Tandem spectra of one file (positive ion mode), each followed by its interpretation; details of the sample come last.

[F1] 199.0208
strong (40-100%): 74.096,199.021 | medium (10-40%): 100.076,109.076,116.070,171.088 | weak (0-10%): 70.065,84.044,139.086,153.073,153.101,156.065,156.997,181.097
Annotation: Ion formula C6H8NaO6+; adduct and structure open. Another ion of the same compound would help confirm this. Elutes at 260 s.

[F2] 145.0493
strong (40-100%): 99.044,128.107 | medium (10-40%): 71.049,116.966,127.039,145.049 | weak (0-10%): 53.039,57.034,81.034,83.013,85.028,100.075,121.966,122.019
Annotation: Ion formula C6H9O4+; adduct and structure open. Elutes at 260 s.

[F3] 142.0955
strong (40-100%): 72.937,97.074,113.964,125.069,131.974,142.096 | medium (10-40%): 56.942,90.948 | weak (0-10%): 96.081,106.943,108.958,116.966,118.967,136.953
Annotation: Reads as inorganic or metal-containing ion. Elutes at 260 s.

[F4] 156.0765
strong (40-100%): 110.071 [C5H8N3+ histidine immonium],156.076 [C6H10N3O2+ precursor] | weak (0-10%): 110.096,128.082,138.055
Annotation: [M+H]+ of C6H9N3O2, probably histidine, NC(Cc1c[nH]cn1)C(=O)O. Elutes at 262 s.
Candidates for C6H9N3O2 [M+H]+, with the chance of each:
- histidine, NC(Cc1c[nH]cn1)C(=O)O, p=75%
- something else, p=25%

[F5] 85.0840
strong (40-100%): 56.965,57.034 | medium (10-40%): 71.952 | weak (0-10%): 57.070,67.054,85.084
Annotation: Ion formula C5H10N+; adduct and structure open. What was isolated is the M+1 isotope of that ion. Elutes at 262 s.

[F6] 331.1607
strong (40-100%): 116.070 [C5H10NO2+],216.097 [C8H14N3O4+] | medium (10-40%): 74.060 [C3H8NO+],129.066 [C5H9N2O2+],171.076 [C7H11N2O3+],172.071 [C6H10N3O3+],188.103 [C7H14N3O3+],196.059 [C9H10NO4+],199.072 [C8H11N2O4+],314.134 [C13H20N3O6+],331.157 [C13H23N4O6+ precursor] | weak (0-10%): 113.034 [C4H5N2O2+],181.061 [C8H9N2O3+],198.086
Annotation: Tentatively Thr-Asn-Pro, CC(O)C(N)C(=O)NC(CC(N)=O)C(=O)N1CCCC1C(=O)O or a related isomer (C13H22N4O6, [M+H]+). Class: Polypeptides. Elutes at 265 s.
Candidates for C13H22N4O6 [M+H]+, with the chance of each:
- Thr-Asn-Pro, CC(O)C(N)C(=O)NC(CC(N)=O)C(=O)N1CCCC1C(=O)O, p=45%
- something else, p=55%

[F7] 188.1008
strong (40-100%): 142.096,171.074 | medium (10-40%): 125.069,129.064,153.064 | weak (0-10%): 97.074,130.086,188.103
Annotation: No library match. No formula scored well. Neutral losses: NH3 to 171.074, H2O + NH3 to 153.064, CH2O2 to 142.096. Elutes at 266 s.

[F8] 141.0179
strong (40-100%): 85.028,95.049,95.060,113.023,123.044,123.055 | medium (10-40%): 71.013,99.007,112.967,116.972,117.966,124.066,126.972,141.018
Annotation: Ion formula C6H5O4+; adduct and structure open. This scan alone may not settle the call. Elutes at 266 s.

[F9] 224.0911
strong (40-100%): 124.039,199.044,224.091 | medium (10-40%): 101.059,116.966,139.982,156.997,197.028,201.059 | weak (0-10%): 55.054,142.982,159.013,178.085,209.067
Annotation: Likely formula C11H14NO4 ([M]+, ion C11H14NO4+). Elutes at 267 s.

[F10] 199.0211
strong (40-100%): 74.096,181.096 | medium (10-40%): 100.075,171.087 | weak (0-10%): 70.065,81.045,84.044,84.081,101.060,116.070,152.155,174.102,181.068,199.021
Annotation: Ion formula probably C6H8NaO6+. Another ion of the same compound would help confirm this. Much of the strong signal is not assigned to this ion. Elutes at 267 s.

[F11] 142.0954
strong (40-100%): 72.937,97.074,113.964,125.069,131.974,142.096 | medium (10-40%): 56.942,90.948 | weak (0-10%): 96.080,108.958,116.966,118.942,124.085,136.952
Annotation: Reads as inorganic or metal-containing ion. Elutes at 268 s.

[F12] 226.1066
strong (40-100%): 226.106 [C11H16NO4+ precursor] | medium (10-40%): 97.028 [C5H5O2+],141.978,180.065 [C9H10NO3+] | weak (0-10%): 102.054 [C4H8NO2+],118.962,130.050 [C5H8NO3+],135.044 [C8H7O2+],139.038 [C7H7O3+],158.993,162.054 [C9H8NO2+],180.100,181.050 [C9H9O4+],208.060
Annotation: Likely formula C11H15NO4 ([M+H]+, ion C11H16NO4+). Class: Carboxylic acids and derivatives. Elutes at 268 s.

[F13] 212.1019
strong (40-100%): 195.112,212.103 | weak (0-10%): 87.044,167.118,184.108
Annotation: Ion formula probably C9H14N3O3+. This scan alone may not settle the call. Much of the strong signal is not assigned to this ion. Elutes at 269 s.

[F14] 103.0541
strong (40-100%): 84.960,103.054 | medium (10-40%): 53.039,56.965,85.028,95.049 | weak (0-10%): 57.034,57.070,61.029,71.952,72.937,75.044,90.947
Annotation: Ion formula C8H7+; adduct and structure open. This scan alone may not settle the call. Elutes at 269 s.

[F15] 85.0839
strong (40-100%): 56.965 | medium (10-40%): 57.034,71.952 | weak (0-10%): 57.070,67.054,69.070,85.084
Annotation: Ion formula C5H10N+; adduct and structure open. What was isolated is the M+1 isotope of that ion. Elutes at 270 s.

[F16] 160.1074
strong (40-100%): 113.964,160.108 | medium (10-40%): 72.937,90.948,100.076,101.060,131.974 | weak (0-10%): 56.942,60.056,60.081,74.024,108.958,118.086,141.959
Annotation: Likely formula C6H13N3O2 ([M+H]+, ion C6H14N3O2+). Elutes at 271 s.

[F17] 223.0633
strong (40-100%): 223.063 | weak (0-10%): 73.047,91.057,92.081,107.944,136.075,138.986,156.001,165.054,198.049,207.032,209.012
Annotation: Reads as siloxane background ion. Elutes at 271 s.

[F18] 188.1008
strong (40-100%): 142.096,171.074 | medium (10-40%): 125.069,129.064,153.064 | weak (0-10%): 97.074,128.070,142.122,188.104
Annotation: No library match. No formula scored well. Neutral losses: NH3 to 171.074, H2O + NH3 to 153.064, CH2O2 to 142.096. Elutes at 273 s.

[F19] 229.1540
strong (40-100%): 72.081 [C4H10N+],84.044 [C4H6NO+],118.086 [C5H12NO2+],183.113 [C9H15N2O2+],229.155 [C11H21N2O3+ precursor] | weak (0-10%): 83.060 [C4H7N2+],138.091,142.086,144.961,155.118 [C8H15N2O+],184.096 [C9H14NO3+],211.108
Annotation: Likely formula C11H20N2O3 ([M+H]+, ion C11H21N2O3+). Class: Carboxylic acids and derivatives. Elutes at 273 s.

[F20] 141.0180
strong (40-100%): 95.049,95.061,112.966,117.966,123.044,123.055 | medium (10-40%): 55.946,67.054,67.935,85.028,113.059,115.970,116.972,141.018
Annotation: Ion formula C6H5O4+; adduct and structure open. This scan alone may not settle the call. Elutes at 274 s.

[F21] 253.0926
strong (40-100%): 137.046 [C5H5N4O+],253.092 [C10H13N4O4+ precursor]
Annotation: Tentatively Deoxyinosine, O=c1[nH]cnc2c1ncn2C1CC(O)C(CO)O1 or a related isomer (C10H12N4O4, [M+H]+). Elutes at 275 s.
Candidates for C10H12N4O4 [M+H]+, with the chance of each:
- Deoxyinosine, O=c1[nH]cnc2c1ncn2C1CC(O)C(CO)O1, p=18%
- O=c1[nH]cnc2c1ncn2C1COC(CO)C1O, p=3%
- something else, p=79%

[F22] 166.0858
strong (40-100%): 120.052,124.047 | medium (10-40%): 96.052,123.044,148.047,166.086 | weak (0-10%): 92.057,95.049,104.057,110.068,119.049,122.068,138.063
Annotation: Ion formula C9H12NO2+; adduct and structure open. Much of the strong signal is not assigned to this ion. Elutes at 275 s.

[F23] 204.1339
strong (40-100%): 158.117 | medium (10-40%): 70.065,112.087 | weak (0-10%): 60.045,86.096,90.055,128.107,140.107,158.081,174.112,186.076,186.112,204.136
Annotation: Ion formula C8H18N3O3+; adduct and structure open. Elutes at 276 s.

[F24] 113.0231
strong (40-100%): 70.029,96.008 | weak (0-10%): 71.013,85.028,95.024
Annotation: Ion formula probably C5H5O3+. Elutes at 276 s.

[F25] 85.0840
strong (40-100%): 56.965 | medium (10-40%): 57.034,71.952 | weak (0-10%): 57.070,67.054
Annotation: Ion formula C5H10N+; adduct and structure open. What was isolated is the M+1 isotope of that ion. Elutes at 277 s.

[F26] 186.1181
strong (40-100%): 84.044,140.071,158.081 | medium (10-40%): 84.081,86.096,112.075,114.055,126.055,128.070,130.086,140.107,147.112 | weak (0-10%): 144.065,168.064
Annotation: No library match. No formula scored well. Elutes at 277 s.

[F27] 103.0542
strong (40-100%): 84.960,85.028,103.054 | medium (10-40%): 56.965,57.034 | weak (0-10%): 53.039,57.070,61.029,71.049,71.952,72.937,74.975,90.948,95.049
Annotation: Ion formula C8H7+; adduct and structure open. This scan alone may not settle the call. Much of the strong signal is not assigned to this ion. Elutes at 277 s.

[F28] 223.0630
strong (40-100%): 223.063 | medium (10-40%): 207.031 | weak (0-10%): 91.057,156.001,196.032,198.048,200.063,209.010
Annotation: Reads as siloxane background ion. Elutes at 278 s.

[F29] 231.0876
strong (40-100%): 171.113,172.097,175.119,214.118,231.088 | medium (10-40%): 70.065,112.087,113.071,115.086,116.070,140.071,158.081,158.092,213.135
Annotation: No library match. No formula scored well. Fragments with one fitting formula: 171.113 C8H15N2O2+, 140.071 C7H10NO2+, 116.070 C5H10NO2+, 115.086 C5H11N2O+, 113.071 C5H9N2O+, 70.065 C4H8N+. Often a marker: 70.065 (proline immonium); isomers are possible. Elutes at 278 s.

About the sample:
Organism or sample type: Homo sapiens
Preparation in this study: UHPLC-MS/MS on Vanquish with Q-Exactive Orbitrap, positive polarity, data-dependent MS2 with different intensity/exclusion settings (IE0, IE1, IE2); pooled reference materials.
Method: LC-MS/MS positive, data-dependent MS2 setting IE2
Extract: wet
Treatment: omnivore diet
Material: stool
Data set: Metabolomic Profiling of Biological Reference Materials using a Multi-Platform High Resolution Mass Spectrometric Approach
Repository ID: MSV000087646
